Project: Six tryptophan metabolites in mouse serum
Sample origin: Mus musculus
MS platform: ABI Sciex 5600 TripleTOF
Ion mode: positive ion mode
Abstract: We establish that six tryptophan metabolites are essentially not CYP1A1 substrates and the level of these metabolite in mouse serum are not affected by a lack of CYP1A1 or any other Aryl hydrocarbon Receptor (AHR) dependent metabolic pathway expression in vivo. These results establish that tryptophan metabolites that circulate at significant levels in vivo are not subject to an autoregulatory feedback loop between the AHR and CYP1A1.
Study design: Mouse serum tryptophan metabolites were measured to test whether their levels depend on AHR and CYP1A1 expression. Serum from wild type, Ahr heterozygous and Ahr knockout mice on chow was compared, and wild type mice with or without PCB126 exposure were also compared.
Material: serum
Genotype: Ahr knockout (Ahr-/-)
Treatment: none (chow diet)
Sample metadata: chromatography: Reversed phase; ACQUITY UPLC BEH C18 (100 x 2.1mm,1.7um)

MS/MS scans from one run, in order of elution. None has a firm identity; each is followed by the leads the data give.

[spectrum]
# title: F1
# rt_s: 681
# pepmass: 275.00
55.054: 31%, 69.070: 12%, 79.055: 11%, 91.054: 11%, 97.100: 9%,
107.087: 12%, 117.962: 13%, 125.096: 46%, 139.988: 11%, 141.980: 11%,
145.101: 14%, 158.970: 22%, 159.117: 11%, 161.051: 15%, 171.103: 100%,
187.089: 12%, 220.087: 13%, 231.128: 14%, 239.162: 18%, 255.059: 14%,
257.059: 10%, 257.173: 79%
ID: Low-mass fragments fit 69.070 C5H9+, 55.054 C4H7+.

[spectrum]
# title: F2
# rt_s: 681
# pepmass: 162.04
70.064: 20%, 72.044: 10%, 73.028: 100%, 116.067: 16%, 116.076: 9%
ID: Low-mass fragments fit 73.028 C3H5O2+, 72.044 C3H6NO+.

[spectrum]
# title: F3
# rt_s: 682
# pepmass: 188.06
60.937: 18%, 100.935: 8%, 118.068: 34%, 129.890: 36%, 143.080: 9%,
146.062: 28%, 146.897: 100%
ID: Reads as inorganic or metal-containing ion. A better scan would help confirm this. Confidence 0.78.

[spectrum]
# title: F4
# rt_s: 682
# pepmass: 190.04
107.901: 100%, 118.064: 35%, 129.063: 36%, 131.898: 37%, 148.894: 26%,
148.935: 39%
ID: Reads as inorganic or metal-containing ion. Confidence 0.80.

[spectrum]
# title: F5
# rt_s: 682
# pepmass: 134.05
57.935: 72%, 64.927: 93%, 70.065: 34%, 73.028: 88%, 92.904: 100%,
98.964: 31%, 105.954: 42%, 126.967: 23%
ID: Reads as inorganic or metal-containing ion. Confidence 0.80.

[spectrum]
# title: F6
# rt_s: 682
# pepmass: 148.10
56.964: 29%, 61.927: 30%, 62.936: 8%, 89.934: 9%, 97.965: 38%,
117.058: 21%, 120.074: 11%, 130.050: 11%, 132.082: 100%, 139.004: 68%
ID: Reads as inorganic or metal-containing ion. A better scan would help confirm this. Confidence 0.78.

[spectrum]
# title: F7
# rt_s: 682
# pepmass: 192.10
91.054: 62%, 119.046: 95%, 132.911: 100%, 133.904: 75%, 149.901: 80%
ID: Reads as inorganic or metal-containing ion. A better scan would help confirm this. Confidence 0.78.

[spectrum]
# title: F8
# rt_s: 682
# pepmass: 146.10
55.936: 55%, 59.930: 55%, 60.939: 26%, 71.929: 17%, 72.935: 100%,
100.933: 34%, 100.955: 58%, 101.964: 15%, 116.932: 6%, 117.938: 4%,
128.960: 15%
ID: Reads as inorganic or metal-containing ion. Confidence 0.80.
